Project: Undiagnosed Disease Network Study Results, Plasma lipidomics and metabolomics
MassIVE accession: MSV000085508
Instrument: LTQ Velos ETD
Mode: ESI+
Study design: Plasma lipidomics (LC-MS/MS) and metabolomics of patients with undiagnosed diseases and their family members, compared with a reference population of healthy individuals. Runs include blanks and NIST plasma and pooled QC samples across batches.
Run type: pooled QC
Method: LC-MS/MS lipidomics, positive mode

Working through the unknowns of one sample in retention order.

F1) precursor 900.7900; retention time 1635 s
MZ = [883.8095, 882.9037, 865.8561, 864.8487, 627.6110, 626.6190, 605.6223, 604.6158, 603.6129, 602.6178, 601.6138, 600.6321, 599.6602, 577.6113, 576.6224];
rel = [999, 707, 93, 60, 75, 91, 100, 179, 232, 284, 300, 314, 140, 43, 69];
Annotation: Tentative composition C57H104NO6+. The selected precursor is its M+2 isotope peak.

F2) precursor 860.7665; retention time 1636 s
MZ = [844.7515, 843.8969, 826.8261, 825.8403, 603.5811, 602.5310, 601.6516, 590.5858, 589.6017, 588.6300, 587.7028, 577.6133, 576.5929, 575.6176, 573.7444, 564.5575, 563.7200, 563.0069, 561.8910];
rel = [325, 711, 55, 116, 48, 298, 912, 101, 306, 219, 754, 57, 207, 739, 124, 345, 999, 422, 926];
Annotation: Tentative composition C54H102NO6+.

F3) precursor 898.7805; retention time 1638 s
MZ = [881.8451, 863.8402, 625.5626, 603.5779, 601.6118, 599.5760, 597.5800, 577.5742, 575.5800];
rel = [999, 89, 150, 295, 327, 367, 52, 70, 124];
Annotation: Tentative composition C57H104NO6+.

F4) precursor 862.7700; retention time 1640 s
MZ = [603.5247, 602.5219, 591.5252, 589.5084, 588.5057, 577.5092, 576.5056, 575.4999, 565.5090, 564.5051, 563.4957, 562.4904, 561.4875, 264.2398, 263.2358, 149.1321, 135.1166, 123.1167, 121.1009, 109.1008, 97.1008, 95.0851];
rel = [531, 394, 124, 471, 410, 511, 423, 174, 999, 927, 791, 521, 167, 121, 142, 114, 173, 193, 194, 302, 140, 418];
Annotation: Tentative composition C54H102NO6+. The selected precursor is its M+2 isotope peak.

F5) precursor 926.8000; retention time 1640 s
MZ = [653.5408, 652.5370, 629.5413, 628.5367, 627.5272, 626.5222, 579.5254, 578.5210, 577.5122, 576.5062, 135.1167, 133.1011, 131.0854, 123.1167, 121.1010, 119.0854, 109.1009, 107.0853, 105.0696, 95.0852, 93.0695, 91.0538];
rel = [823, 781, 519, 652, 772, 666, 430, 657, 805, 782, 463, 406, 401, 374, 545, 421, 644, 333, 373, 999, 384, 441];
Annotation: Tentative composition C59H106NO6+.

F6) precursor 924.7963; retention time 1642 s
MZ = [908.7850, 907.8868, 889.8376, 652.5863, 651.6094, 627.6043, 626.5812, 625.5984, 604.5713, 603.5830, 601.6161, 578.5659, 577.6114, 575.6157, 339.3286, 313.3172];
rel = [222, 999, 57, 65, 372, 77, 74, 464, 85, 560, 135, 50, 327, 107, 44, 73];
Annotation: Tentative composition C59H106NO6+.

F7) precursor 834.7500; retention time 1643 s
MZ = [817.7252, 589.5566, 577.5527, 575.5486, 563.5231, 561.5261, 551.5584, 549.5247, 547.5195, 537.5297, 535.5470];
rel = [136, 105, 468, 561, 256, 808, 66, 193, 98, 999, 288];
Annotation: Ion formula C52H100NO6+; adduct and structure open. A better scan would help confirm this.

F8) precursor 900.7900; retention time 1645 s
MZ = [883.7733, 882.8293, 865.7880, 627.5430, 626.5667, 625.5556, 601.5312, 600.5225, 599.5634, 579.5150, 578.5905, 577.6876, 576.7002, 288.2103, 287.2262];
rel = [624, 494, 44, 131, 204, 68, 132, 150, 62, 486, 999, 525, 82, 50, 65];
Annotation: Tentative composition C57H104NO6+. The selected precursor is its M+2 isotope peak.

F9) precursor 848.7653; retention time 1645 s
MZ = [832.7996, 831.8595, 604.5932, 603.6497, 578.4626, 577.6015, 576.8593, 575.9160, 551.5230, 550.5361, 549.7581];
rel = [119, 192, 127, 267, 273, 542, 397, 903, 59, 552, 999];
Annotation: Tentative composition C53H102NO6+. Much of the strong signal is not assigned to this ion.

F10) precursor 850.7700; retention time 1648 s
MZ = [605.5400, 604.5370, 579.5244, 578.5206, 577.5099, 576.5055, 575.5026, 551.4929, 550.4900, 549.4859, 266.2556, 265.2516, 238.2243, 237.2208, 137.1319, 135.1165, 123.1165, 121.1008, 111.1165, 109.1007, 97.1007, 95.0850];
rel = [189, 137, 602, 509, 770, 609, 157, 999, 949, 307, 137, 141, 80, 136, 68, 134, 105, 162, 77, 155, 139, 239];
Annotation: Tentative composition C53H102NO6+. The selected precursor is its M+2 isotope peak.

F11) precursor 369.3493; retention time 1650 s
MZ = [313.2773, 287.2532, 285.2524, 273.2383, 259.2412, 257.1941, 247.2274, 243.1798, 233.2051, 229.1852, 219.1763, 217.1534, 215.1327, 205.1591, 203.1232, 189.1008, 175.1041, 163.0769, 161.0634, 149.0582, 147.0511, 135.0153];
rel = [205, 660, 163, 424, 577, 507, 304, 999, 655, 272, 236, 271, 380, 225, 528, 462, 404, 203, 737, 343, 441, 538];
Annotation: Tentative composition C27H45+. A better scan would help confirm this. Much of the strong signal is not assigned to this ion.

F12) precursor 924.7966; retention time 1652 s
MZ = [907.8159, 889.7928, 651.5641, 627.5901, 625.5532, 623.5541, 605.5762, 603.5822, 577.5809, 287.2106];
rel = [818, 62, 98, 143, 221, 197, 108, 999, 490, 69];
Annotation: Tentative composition C59H106NO6+.

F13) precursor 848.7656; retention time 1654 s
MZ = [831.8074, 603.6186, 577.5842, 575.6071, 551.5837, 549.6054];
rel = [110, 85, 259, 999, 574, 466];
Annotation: Ion formula C53H102NO6+; adduct and structure open. A better scan would help confirm this.

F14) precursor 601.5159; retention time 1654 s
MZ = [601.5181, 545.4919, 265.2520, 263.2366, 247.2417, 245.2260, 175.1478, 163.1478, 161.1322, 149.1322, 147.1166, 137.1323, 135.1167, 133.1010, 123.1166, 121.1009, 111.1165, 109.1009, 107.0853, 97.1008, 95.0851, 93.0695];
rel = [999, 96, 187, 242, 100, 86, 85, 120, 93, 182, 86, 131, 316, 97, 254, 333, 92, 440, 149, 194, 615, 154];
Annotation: Tentative composition C39H69O4+.
Fragment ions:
  93.0695 C7H9+
  95.0851 C7H11+
  97.1008 C7H13+
  107.0853 C8H11+
  109.1009 C8H13+
  111.1165 C8H15+
  121.1009 C9H13+
  123.1166 C9H15+
  133.1010 C10H13+
  135.1167 C10H15+
  137.1323 C10H17+
  147.1166 C11H15+
  149.1322 C11H17+
  161.1322 C12H17+
  163.1478 C12H19+
  175.1478 C13H19+
  245.2260 C18H29+
  247.2417 C18H31+
  263.2366 C18H31O+
  265.2520 C18H33O+
  545.4919 C36H65O3+
  601.5181 C39H69O4+ precursor

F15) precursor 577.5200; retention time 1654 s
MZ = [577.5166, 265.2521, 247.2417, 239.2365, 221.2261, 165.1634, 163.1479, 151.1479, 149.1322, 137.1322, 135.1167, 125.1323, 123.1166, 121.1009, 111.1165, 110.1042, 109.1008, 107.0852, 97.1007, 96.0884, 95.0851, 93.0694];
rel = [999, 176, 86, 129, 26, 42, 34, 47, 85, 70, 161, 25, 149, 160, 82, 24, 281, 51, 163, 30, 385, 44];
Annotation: Small ions: 165.1634 C12H21+, 163.1479 C12H19+, 151.1479 C11H19+, 149.1322 C11H17+, 137.1322 C10H17+, 135.1167 C10H15+, 125.1323 C9H17+, 123.1166 C9H15+, 121.1009 C9H13+, 111.1165 C8H15+, 109.1008 C8H13+, 107.0852 C8H11+, 97.1007 C7H13+, 95.0851 C7H11+, 93.0694 C7H9+.

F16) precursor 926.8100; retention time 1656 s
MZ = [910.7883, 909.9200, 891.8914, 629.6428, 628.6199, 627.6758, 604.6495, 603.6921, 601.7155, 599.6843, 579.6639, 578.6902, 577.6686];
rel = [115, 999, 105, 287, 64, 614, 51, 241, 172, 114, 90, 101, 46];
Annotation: Ion formula C59H108NO6+; adduct and structure open. A better scan would help confirm this.

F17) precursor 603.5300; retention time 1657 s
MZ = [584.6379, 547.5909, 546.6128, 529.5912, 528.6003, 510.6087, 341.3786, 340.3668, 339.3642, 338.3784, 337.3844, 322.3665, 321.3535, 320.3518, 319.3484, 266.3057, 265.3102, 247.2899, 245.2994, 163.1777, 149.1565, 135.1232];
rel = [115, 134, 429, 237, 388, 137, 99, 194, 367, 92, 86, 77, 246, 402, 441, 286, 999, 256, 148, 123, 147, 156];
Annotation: Ion formula C39H71O4+; adduct and structure open. A better scan would help confirm this.

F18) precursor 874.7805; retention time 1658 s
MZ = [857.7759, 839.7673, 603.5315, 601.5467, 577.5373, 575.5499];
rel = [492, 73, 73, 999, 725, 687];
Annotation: Tentative composition C55H104NO6+.

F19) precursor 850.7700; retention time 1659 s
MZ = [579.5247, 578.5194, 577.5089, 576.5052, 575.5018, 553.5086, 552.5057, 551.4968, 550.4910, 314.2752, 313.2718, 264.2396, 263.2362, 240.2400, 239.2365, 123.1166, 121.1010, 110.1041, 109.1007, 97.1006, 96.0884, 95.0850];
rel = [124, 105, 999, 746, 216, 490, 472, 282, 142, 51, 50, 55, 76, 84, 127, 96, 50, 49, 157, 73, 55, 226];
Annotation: Tentative composition C53H102NO6+. The selected precursor is its M+2 isotope peak.

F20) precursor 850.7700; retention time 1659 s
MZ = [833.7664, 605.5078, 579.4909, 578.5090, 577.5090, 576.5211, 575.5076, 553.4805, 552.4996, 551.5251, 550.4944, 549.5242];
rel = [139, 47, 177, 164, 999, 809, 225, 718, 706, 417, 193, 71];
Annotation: Tentative composition C53H102NO6+. The selected precursor is its M+2 isotope peak.

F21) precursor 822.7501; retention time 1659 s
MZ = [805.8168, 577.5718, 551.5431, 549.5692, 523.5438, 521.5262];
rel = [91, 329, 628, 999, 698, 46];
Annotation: Ion formula C51H100NO6+; adduct and structure open. A better scan would help confirm this.

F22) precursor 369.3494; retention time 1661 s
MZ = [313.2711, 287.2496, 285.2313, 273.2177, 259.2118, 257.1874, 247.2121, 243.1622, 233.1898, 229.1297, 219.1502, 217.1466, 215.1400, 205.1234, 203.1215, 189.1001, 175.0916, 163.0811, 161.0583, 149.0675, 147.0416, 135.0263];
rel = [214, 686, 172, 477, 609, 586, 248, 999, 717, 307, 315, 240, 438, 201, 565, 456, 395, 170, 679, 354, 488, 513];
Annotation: Ion formula C27H45+; adduct and structure open. A better scan would help confirm this. Much of the strong signal is not assigned to this ion.
